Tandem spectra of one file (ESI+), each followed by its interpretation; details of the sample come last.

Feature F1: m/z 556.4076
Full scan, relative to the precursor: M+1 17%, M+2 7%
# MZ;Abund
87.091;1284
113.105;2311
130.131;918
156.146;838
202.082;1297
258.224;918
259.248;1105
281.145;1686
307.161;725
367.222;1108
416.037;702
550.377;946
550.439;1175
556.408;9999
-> No annotation. RT 681 s. Collision energy 15.

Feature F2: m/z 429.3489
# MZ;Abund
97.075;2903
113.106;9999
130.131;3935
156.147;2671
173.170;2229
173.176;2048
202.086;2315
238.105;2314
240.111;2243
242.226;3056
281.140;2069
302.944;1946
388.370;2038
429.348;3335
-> Likely multiply charged ion. Another ion of the same compound would help confirm this. (p = 0.90) The spectrum may be mixed. RT 683 s. Collision energy 15.

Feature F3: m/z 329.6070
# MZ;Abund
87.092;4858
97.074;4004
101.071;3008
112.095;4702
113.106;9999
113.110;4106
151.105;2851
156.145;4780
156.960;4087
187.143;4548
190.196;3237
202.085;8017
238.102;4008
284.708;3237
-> Unassigned. The spectrum may be mixed. RT 686 s. Collision energy 15.

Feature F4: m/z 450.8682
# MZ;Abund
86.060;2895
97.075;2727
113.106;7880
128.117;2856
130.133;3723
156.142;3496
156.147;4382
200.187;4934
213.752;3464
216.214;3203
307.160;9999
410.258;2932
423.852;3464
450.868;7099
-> Likely multiply charged ion. Another ion of the same compound would help confirm this. (p = 0.90) The spectrum may be mixed. RT 687 s. Collision energy 15.

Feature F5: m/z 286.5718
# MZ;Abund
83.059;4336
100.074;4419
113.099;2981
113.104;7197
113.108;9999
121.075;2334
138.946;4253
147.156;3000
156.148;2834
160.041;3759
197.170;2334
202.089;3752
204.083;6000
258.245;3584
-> Likely multiply charged ion. Another ion of the same compound would help confirm this. (p = 0.90) The spectrum may be mixed. RT 689 s. Collision energy 15.

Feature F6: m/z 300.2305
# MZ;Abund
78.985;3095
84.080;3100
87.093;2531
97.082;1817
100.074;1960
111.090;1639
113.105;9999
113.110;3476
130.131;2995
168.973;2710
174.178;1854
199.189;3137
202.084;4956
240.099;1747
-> No annotation. The spectrum may be mixed. RT 690 s. Collision energy 15.

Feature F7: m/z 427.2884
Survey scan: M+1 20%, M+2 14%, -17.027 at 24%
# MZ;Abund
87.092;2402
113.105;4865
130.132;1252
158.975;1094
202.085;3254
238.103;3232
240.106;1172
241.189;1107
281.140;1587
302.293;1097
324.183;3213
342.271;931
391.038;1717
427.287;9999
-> No confident match or formula. RT 691 s. Collision energy 15.

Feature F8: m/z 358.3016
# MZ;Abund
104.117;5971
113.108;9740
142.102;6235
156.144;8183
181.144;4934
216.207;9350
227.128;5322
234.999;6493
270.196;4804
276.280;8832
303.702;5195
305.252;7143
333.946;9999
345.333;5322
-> Likely multiply charged ion. Another ion of the same compound would help confirm this. (p = 0.90) The spectrum may be mixed. RT 695 s. Collision energy 15.

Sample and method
Acquired on: Waters SYNAPT G2-S
